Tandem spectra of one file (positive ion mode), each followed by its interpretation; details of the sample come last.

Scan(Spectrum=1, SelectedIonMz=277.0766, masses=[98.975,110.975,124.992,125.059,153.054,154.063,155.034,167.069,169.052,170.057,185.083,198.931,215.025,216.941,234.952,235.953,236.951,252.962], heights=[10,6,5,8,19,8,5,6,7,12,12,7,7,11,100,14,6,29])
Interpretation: Composition C12H13N4O2S+; not identified further. This scan alone may not settle the call. Some main peaks are unassigned, so the spectrum may be mixed. It comes off at 142 s.

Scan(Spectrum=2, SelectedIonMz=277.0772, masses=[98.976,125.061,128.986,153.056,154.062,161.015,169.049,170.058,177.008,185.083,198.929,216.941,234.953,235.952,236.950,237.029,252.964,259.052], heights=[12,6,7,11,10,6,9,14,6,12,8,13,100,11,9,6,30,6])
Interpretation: Composition C12H13N4O2S+; not identified further. This scan alone may not settle the call. Some main peaks are unassigned, so the spectrum may be mixed. It comes off at 144 s.

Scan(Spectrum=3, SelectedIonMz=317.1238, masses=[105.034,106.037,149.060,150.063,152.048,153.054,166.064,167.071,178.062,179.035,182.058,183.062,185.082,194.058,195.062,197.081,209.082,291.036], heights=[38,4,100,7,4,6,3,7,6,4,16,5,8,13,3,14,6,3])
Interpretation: Tentative composition C14H21O8+. This spectrum alone may not be enough to confirm it. It comes off at 147 s.
Assigned peaks: 105.034 C7H5O+ | 149.060 C9H9O2+ | 153.054 C8H9O3+ | 167.071 C9H11O3+ | 185.082 C9H13O4+ | 197.081 C10H13O4+ | 209.082 C11H13O4+

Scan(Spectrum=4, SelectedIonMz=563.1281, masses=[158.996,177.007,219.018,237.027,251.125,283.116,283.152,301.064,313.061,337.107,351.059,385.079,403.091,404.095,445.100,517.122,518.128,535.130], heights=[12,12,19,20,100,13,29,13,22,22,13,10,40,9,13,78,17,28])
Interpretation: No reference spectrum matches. Ranked ion formulas (unconfirmed): C28H23N2O11+ (96% of fragment height). Precursor loses CO to 535.130, CH2O2 to 517.122. It comes off at 149 s.

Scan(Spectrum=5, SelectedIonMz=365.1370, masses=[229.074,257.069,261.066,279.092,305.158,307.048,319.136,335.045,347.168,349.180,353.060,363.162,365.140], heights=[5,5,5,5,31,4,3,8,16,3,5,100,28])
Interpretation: Tentative composition C20H22NaO5+. This ion alone may not settle the call. Some main peaks are unassigned, so the spectrum may be mixed. It comes off at 154 s.

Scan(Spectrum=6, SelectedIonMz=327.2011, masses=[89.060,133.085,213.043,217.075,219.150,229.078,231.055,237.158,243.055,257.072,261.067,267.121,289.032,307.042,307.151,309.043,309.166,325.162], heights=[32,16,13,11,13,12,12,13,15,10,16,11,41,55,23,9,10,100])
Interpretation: Composition C14H31O8+; not identified further. Some main peaks are unassigned, so the spectrum may be mixed. It comes off at 154 s.

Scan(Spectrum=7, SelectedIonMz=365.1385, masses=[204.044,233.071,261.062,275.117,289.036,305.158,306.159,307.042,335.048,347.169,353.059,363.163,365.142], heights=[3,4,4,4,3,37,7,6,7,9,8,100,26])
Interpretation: Tentative composition C20H22NaO5+. This ion alone may not settle the call. Some main peaks are unassigned, so the spectrum may be mixed. It comes off at 156 s.

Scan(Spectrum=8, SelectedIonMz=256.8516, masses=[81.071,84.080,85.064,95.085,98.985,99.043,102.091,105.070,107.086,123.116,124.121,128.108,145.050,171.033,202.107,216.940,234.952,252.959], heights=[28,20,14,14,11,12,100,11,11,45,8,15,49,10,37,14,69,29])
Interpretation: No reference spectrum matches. Formula: undetermined. It comes off at 165 s.

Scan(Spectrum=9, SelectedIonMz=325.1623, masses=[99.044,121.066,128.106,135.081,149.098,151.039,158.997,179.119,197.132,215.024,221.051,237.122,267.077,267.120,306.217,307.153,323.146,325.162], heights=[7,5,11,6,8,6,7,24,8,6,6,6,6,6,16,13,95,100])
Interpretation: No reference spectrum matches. Ranked ion formulas (unconfirmed): C12H25N2O8+ (66% of fragment height). Precursor loses H2O to 307.153. It comes off at 165 s.

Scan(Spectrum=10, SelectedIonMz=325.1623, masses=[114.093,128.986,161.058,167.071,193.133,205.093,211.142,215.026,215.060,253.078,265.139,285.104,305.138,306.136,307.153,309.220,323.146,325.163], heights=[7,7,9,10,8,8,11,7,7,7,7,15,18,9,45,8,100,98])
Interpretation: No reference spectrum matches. Ranked ion formulas (unconfirmed): C12H25N2O8+ (71% of fragment height). Precursor loses H2O to 307.153. It comes off at 167 s.

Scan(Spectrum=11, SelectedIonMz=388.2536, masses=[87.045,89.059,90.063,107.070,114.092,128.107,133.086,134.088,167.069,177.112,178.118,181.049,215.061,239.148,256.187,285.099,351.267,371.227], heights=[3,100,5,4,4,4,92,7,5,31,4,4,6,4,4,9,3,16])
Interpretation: Likely Octaethylene glycol, OCCOCCOCCOCCOCCOCCOCCOCCO (C16H34O9, [M+NH4]+). It comes off at 168 s.
Structure candidates for C16H34O9 [M+NH4]+, most likely first: Octaethylene glycol, OCCOCCOCCOCCOCCOCCOCCOCCO (85%) | none of these (15%)
Assigned peaks: 89.059 C4H9O2+ (piece *CCOCCO) | 133.086 C6H13O3+ (piece *CCOCCOCCO) | 167.069 C9H11O3+ | 177.112 C8H17O4+ (piece *CCOCCOCCOCCO) | 371.227 C16H35O9+ loss of NH3

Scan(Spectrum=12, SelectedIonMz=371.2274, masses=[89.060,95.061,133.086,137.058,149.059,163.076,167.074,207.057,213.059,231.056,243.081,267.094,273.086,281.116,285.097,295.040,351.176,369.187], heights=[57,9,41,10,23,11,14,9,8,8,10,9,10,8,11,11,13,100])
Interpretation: Tentative composition C16H35O9+. This scan alone may not settle the call. It comes off at 170 s.

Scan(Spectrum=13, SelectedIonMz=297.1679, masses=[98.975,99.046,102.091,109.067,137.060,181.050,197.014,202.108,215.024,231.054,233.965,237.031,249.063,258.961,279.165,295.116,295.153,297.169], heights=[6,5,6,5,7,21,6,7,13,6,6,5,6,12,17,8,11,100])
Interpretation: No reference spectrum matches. Formula: undetermined. Small ions: 109.067 C7H9O+, 99.046 C5H7O2+. It comes off at 173 s.

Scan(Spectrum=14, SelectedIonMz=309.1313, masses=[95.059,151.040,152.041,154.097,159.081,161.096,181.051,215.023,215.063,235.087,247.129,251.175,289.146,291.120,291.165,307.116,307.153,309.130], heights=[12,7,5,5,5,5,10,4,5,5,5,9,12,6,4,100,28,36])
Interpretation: Tentative composition C14H22NaO6+. This spectrum alone may not be enough to confirm it. It comes off at 174 s.

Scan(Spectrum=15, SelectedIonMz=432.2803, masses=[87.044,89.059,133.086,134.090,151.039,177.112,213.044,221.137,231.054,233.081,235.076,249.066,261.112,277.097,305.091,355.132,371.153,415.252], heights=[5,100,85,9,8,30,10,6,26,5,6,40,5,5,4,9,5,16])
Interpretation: Likely Nonaethylene glycol, OCCOCCOCCOCCOCCOCCOCCOCCOCCO (C18H38O10, [M+NH4]+). Class: Organooxygen compounds. It comes off at 178 s.
Structure candidates for C18H38O10 [M+NH4]+, most likely first: Nonaethylene glycol, OCCOCCOCCOCCOCCOCCOCCOCCOCCO (86%) | none of these (14%)
Assigned peaks: 87.044 C4H7O2+ | 89.059 C4H9O2+ (piece *CCOCCO) | 133.086 C6H13O3+ (piece *CCOCCOCCO) | 151.039 C8H7O3+ | 177.112 C8H17O4+ (piece *CCOCCOCCOCCO) | 221.137 C10H21O5+ (piece *CCOCCOCCOCCOCCO) | 415.252 C18H39O10+ loss of NH3

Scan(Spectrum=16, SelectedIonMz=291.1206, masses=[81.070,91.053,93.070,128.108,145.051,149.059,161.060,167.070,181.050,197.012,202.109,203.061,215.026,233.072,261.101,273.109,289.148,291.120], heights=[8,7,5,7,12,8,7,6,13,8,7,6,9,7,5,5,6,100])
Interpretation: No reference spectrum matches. Formula: undetermined. Precursor loses H2O to 273.109. It comes off at 188 s.

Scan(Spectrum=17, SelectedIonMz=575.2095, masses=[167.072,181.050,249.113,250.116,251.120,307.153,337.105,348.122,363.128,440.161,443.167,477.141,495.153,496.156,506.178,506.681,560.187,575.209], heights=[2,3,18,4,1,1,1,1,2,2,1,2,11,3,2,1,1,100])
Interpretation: [M+Na]+ of C27H36O12; probably Lyoniside, COc1cc(C2c3c(cc(OC)c(O)c3OC)CC(CO)C2COC2OCC(O)C(O)C2O)cc(OC)c1O or a near isomer. It comes off at 194 s.
Structure candidates for C27H36O12 [M+Na]+, most likely first: Lyoniside, COc1cc(C2c3c(cc(OC)c(O)c3OC)CC(CO)C2COC2OCC(O)C(O)C2O)cc(OC)c1O (25%) | COc1cc(C2c3c(cc(OC)c(OC4OCC(O)C(O)C4O)c3OC)CC(CO)C2CO)cc(OC)c1O (5%) | none of these (70%)
Assigned peaks: 167.072 C9H11O3+ | 181.050 C9H9O4+ | 337.105 C18H18NaO5+ | 443.167 C22H28NaO8+ | 575.209 C27H36NaO12+ (precursor)

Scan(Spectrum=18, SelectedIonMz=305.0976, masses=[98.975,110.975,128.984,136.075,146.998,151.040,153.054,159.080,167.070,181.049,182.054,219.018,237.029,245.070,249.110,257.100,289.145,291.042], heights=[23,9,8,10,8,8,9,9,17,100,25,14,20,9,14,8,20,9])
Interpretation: Likely calcium adduct ion: CaC11H23NO4S+. It comes off at 197 s.

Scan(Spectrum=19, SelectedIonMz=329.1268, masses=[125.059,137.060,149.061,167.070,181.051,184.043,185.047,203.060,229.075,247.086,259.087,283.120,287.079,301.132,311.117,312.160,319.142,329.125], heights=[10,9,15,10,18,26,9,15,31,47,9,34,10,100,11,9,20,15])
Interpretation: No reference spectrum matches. Ranked ion formulas (unconfirmed): C13H21N4O4S+ (91% of fragment height); C16H17N4O4+ (85% of fragment height). Precursor loses H2O to 311.117, CO to 301.132, CH2O2 to 283.120, C6H12O6 to 149.061. It comes off at 200 s.

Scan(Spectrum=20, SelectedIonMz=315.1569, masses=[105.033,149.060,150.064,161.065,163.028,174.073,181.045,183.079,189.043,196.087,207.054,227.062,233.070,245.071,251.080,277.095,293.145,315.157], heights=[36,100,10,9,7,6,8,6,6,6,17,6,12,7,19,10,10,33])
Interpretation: Tentative composition C19H23O4+. It comes off at 203 s.
Assigned peaks: 105.033 C7H5O+ | 149.060 C9H9O2+ | 183.079 C13H11O+ | 315.157 C19H23O4+ (precursor)

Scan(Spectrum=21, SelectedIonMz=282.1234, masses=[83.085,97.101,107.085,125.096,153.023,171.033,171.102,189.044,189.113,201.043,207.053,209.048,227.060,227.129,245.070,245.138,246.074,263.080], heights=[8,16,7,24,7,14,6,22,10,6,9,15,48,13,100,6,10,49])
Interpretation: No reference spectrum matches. Ranked ion formulas (unconfirmed): C16H16N3O2+ (51% of fragment height). Small ions: 97.101 C7H13+, 83.085 C6H11+. It comes off at 206 s.

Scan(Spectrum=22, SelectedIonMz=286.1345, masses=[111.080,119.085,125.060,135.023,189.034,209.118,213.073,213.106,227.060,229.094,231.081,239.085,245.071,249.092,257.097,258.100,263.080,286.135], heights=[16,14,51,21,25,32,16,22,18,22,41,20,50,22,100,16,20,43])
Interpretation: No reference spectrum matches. Formula: undetermined. Precursor loses C3H9N to 227.060. It comes off at 206 s.

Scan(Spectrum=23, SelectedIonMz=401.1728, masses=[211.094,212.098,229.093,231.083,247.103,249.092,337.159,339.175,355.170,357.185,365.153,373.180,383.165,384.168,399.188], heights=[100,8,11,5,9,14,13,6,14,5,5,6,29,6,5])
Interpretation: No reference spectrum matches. Ranked ion formulas (unconfirmed): C18H29N2O6S+ (90% of fragment height). Precursor loses H2O to 383.165, CH2O2 to 355.170, CH2O2 + H2O to 337.159. It comes off at 211 s.

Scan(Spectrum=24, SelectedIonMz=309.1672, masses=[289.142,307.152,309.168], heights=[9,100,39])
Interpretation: Ion C15H26NaO5+, likely [M+Na]+ of C15H26O5; structure open. It comes off at 214 s.

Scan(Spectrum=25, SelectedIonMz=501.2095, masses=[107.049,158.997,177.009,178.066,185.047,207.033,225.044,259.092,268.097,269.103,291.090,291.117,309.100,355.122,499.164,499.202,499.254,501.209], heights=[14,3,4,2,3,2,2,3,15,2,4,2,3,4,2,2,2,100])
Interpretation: Likely calcium adduct ion: CaC18H39NO12+. It comes off at 215 s.

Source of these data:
Species: Homo sapiens
Acquired on: impact
Study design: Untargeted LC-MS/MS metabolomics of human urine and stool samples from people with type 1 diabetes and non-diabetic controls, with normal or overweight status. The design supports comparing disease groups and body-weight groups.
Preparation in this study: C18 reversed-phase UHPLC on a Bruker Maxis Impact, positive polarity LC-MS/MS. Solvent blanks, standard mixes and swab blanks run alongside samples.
Run details: method: C18 RP-UHPLC, positive mode, Bruker Maxis Impact; material: Urine
Study: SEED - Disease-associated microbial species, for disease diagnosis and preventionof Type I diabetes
